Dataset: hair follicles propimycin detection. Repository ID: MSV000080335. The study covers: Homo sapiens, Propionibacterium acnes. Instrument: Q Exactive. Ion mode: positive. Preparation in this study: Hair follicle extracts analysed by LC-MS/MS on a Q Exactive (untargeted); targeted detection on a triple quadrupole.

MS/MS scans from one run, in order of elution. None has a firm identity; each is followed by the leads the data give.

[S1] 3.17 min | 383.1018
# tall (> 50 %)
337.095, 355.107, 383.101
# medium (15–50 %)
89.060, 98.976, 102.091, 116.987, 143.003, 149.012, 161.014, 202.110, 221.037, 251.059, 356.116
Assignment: Losses from the precursor: CO to 355.107, CH2O2 to 337.095, C5H8O4 to 251.059. Fragments with one fitting formula: 89.060 C4H9O2+. Formula candidates: C15H19N4O6S+ (80% of fragment height).

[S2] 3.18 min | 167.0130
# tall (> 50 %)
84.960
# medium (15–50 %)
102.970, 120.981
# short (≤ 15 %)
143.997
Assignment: Reads as inorganic or metal-containing ion. Estimated probability 0.80.

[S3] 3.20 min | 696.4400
# tall (> 50 %)
89.060 [C4H9O2+ (piece *CCOCCO)], 133.086 [C6H13O3+ (piece *CCOCCOCCO)]
# medium (15–50 %)
87.044 [C4H7O2+], 177.112 [C8H17O4+ (piece *CCOCCOCCOCCO)]
# short (≤ 15 %)
131.070 [C6H11O3+], 134.089, 221.142, 679.411 [C30H63O16+ (loss of NH3)]
Assignment: [M+NH4]+ of C30H62O16, probably HO-PEG15-OH, OCCOCCOCCOCCOCCOCCOCCOCCOCCOCCOCCOCCOCCOCCOCCO. Likely class: Organooxygen compounds. Estimated probability 0.89.
Chance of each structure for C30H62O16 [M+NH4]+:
- HO-PEG15-OH, OCCOCCOCCOCCOCCOCCOCCOCCOCCOCCOCCOCCOCCOCCOCCO: 89%
- other: 11%

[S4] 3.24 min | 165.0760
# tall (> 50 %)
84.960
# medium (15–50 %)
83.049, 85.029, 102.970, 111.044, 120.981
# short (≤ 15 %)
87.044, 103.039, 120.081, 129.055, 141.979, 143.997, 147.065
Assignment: C6H13O5+; most likely C6H12O5 as [M+H]+. No structure assigned. Some main peaks are unassigned, so the spectrum may be mixed.

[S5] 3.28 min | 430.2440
# tall (> 50 %)
216.123 [C10H18NO4+]
# medium (15–50 %)
123.117, 159.065 [C7H11O4+ (piece *CCOC(=O)CCC(=O)OC)], 430.243 [C21H36NO8+ (precursor)]
# short (≤ 15 %)
81.070 [C6H9+], 84.081 [C5H10N+ tetrahydropyridinium (piperidine type)], 99.044 [C5H7O2+], 102.091 [C5H12NO+], 115.039 [C5H7O3+ (piece *C(=O)CCC(=O)OC)], 176.092 [C7H14NO4+], 217.126, 242.138 [C12H20NO4+ (loss of C9H16O4)]
Assignment: [M+H]+ of C21H35NO8, probably COC(=O)CCC(=O)OCCN1C(C)(C)CC(OC(=O)CCC(=O)OC)CC1(C)C. Estimated probability 0.78.
Chance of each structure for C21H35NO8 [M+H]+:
- COC(=O)CCC(=O)OCCN1C(C)(C)CC(OC(=O)CCC(=O)OC)CC1(C)C: 78%
- other: 22%

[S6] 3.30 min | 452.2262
# tall (> 50 %)
84.081 [C5H10N+], 298.201
# medium (15–50 %)
123.117, 166.159 [C11H20N+], 299.204, 452.226 [C21H35NNaO8+ (precursor)]
# short (≤ 15 %)
89.061 [C4H9O2+], 110.098, 167.165, 298.170, 406.094
Assignment: Tentatively COC(=O)CCC(=O)OCCN1C(C)(C)CC(OC(=O)CCC(=O)OC)CC1(C)C (C21H35NO8, [M+Na]+). Estimated probability 0.52.
Chance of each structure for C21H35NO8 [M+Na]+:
- COC(=O)CCC(=O)OCCN1C(C)(C)CC(OC(=O)CCC(=O)OC)CC1(C)C: 52%
- other: 48%

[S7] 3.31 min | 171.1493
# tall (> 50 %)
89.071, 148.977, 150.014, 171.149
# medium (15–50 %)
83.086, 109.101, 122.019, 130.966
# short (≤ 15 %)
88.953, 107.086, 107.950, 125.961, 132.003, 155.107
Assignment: Tentative composition C9H19N2O+.

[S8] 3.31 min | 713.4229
# tall (> 50 %)
216.123 [C10H18NO4+]
# medium (15–50 %)
84.081 [C5H10N+], 123.117, 159.065 [C7H11O4+], 298.201 [C16H28NO4+], 713.422 [C36H61N2O12+ (precursor)]
# short (≤ 15 %)
81.070 [C6H9+], 102.091 [C5H12NO+], 115.039 [C5H7O3+], 166.159 [C11H20N+], 217.127, 285.180 [C14H25N2O4+], 299.203, 499.300 [C25H43N2O8+]
Assignment: Tentative composition C36H61N2O12+. Estimated probability 0.67.

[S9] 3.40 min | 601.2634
# tall (> 50 %)
303.120 [C15H20NaO5+], 321.131 [C15H22NaO6+]
# medium (15–50 %)
322.134
# short (≤ 15 %)
304.123, 321.095
Assignment: C30H42NaO11+; most likely C30H42O11 as [M+Na]+. No structure assigned. Likely class: Prenol lipids. Estimated probability 0.85.
Chance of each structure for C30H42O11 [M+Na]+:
- Divirensol C, CC(C)C1CCC(O)(COC(=O)C(=CC2C(C(C)C)CCC3(O)COC(=O)C23)CO)C2C(=O)OCC(C(=O)O)=CC12: 8%
- Divirensol A, CC(C)C1CCC2=C(C(=O)OC2)C1C=C(CO)C(=O)OCC1(O)CCC(C(C)C)C(C=C(CO)C(=O)O)C1C(=O)O: 3%
- other: 89%

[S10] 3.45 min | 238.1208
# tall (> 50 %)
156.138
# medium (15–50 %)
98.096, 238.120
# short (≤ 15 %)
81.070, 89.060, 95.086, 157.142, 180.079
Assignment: Fragments with one fitting formula: 98.096 C6H12N+, 89.060 C4H9O2+, 81.070 C6H9+. Formula candidates: C9H21NO4P+ (90% of fragment height).

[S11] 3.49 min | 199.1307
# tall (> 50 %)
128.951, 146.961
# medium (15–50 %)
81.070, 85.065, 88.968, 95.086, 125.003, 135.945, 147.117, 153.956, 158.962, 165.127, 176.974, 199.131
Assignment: No confident match or formula.

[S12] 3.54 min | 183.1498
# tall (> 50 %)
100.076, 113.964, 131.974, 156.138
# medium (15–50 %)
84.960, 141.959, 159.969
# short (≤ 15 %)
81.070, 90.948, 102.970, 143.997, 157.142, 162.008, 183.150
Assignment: Tentative composition C10H19N2O+. The call may need more than this one scan. Some main peaks are unassigned, so the spectrum may be mixed.

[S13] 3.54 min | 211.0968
# tall (> 50 %)
105.034 [C7H5O+ benzoyl], 149.060 [C9H9O2+ (piece *CCOC(=O)c1ccccc1)]
# short (≤ 15 %)
106.037, 150.063
Assignment: [M+H]+ of C11H14O4, probably 2-(2-Hydroxyethoxy)ethyl benzoate, O=C(OCCOCCO)c1ccccc1. Estimated probability 0.75.
Chance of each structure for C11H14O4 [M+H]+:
- 2-(2-Hydroxyethoxy)ethyl benzoate, O=C(OCCOCCO)c1ccccc1: 75%
- other: 25%

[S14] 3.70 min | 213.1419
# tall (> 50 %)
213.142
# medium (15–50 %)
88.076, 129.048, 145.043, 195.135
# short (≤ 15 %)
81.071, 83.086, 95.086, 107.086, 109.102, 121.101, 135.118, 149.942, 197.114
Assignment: Fragments with one fitting formula: 107.086 C8H11+, 95.086 C7H11+, 83.086 C6H11+, 81.071 C6H9+.

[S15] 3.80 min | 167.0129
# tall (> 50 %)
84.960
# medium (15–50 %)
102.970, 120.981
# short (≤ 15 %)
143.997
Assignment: Reads as inorganic or metal-containing ion. Estimated probability 0.80.

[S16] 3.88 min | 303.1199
# tall (> 50 %)
303.120 [C15H20NaO5+ (precursor)]
# short (≤ 15 %)
81.071 [C6H9+], 90.977, 95.086 [C7H11+], 123.118, 143.095, 169.047 [C6H10NaO4+ (loss of C9H10O)], 170.052, 171.064, 194.943, 202.109, 212.953
Assignment: Tentative composition C15H20NaO5+. Estimated probability 0.76.
Chance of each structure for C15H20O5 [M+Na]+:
- C=CCc1ccc(OC2OC(C)C(O)C(O)C2O)cc1 (in silico): 13%
- 6-[(4-ethenylphenyl)methoxymethyl]oxane-2,4,5-triol, C=Cc1ccc(COCC2OC(O)CC(O)C2O)cc1: 4%
- other: 83%

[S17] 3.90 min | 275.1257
# tall (> 50 %)
157.050 [C7H9O4+ (loss of C7H11Na)], 275.125 [C14H20NaO4+ (precursor)]
# medium (15–50 %)
123.118, 159.080 [C11H11O+ (loss of C3H9NaO3)], 160.084, 235.173
# short (≤ 15 %)
81.071 [C6H9+ (loss of C8H11NaO4)], 131.050 [C9H7O+ (loss of C5H13NaO3)], 131.087, 133.050 [C5H9O4+ (loss of C9H11Na)], 145.051, 202.110, 228.963, 257.062
Assignment: C14H20NaO4+; most likely C14H20O4 as [M+Na]+. No structure assigned. Another ion of the same compound would help confirm this. Estimated probability 0.85.

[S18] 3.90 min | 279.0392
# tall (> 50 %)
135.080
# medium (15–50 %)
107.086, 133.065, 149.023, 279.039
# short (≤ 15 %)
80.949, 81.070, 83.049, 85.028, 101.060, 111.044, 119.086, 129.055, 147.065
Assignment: Fragments with one fitting formula: 85.028 C4H5O2+, 83.049 C5H7O+. Formula candidates: C12H13ClNaO4+ (94% of fragment height).

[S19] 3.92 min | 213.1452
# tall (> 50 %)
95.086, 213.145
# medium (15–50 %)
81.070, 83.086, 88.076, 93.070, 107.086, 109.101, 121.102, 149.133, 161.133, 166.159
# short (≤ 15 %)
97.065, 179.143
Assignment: Unknown.

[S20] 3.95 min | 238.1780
# tall (> 50 %)
89.060, 238.178 [C12H25NNaO2+ (precursor)]
# medium (15–50 %)
81.070 [C6H9+ (loss of C6H16NNaO2)], 83.086 [C6H11+ (loss of C6H14NNaO2)], 95.086 [C7H11+ (loss of C5H14NNaO2)], 97.102 [C7H13+ (loss of C5H12NNaO2)], 105.034, 109.101 [C8H13+ (loss of C4H12NNaO2)], 121.101, 123.082, 123.117, 133.086, 163.075
# short (≤ 15 %)
219.214
Assignment: C12H25NNaO2+; most likely C12H25NO2 as [M+Na]+. No structure assigned. Another ion of the same compound would help confirm this. Estimated probability 0.83.

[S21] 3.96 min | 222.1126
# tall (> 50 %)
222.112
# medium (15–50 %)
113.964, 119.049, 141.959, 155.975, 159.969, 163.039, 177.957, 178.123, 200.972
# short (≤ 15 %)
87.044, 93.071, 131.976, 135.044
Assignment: Tentative composition C12H16NO3+.

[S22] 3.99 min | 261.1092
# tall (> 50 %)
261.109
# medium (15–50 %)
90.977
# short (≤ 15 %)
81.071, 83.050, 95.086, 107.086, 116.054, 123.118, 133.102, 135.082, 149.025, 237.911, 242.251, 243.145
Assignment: Tentative composition C13H18NaO4+. Another ion of the same compound would help confirm this.

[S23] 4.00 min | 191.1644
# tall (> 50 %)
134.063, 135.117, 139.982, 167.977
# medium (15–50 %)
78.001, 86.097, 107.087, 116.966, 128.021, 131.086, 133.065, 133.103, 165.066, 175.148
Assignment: Unassigned.

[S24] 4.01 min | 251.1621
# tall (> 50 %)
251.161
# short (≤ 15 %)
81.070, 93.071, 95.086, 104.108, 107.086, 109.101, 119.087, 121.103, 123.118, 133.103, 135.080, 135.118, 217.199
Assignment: Fragments with one fitting formula: 109.101 C8H13+, 104.108 C5H14NO+, 95.086 C7H11+, 81.070 C6H9+.

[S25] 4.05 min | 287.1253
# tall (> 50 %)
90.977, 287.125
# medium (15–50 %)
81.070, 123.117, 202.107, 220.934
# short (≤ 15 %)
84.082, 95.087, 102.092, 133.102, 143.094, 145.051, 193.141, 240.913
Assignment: Fragments with one fitting formula: 133.102 C10H13+, 102.092 C5H12NO+, 95.087 C7H11+, 84.082 C5H10N+, 81.070 C6H9+.

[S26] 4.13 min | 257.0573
# tall (> 50 %)
131.085 [C10H11+ (loss of CH3O5P)], 159.080 [C11H11O+ (loss of H3PO4)]
# medium (15–50 %)
91.054 [C7H7+ (loss of C4H7O5P)], 131.049 [C9H7O+ (loss of C2H7O4P)], 141.070 [C11H9+ (loss of H5O5P)], 144.057 [C10H8O+•], 160.084
# short (≤ 15 %)
81.070 [C6H9+ (loss of C5H5O5P)], 95.086 [C7H11+ (loss of C4H3O5P)], 115.054 [C9H7+ (loss of C2H7O5P)], 117.070 [C9H9+ (loss of C2H5O5P)], 129.070 [C10H9+ (loss of CH5O5P)], 132.089, 169.076
Assignment: Tentative composition C11H14O5P+. Estimated probability 0.61.

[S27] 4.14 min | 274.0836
# tall (> 50 %)
159.080
# medium (15–50 %)
131.085 [C10H11+ (loss of CH6NO5P)], 160.084, 257.057 [C11H14O5P+ (loss of NH3)]
# short (≤ 15 %)
91.054 [C7H7+ (loss of C4H10NO5P)], 117.070 [C9H9+ (loss of C2H8NO5P)], 131.049 [C9H7O+ (loss of C2H10NO4P)], 132.089, 141.070 [C11H9+ (loss of H8NO5P)], 144.057, 200.131, 258.061
Assignment: Tentative composition C11H17NO5P+. Estimated probability 0.63.

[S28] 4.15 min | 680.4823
# tall (> 50 %)
439.203 [C26H32O4P+], 495.266 [C30H40O4P+ (loss of C12H27N)], 551.327 [C34H48O4P+ (loss of C8H19N)]
# medium (15–50 %)
89.060, 383.140 [C22H24O4P+], 440.207, 496.269, 552.333, 607.391 [C38H56O4P+ (loss of C4H11N)], 608.394, 663.452 [C42H64O4P+ (loss of NH3)], 664.461 [C42H65O4P+•]
# short (≤ 15 %)
133.087, 327.083
Assignment: [M+NH4]+ of C42H63O4P, probably Tris(2,4-di-tert-butylphenyl)phosphate, CC(C)(C)c1ccc(OP(=O)(Oc2ccc(C(C)(C)C)cc2C(C)(C)C)Oc2ccc(C(C)(C)C)cc2C(C)(C)C)c(C(C)(C)C)c1. Estimated probability 0.84.
Chance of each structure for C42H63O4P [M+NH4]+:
- Tris(2,4-di-tert-butylphenyl)phosphate, CC(C)(C)c1ccc(OP(=O)(Oc2ccc(C(C)(C)C)cc2C(C)(C)C)Oc2ccc(C(C)(C)C)cc2C(C)(C)C)c(C(C)(C)C)c1: 84%
- other: 16%

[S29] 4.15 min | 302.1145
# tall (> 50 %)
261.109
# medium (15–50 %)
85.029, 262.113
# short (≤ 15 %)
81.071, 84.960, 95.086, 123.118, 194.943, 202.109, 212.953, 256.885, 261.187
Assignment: Fragments with one fitting formula: 95.086 C7H11+, 85.029 C4H5O2+, 81.071 C6H9+. Formula candidates: C15H16N3O4+ (47% of fragment height).
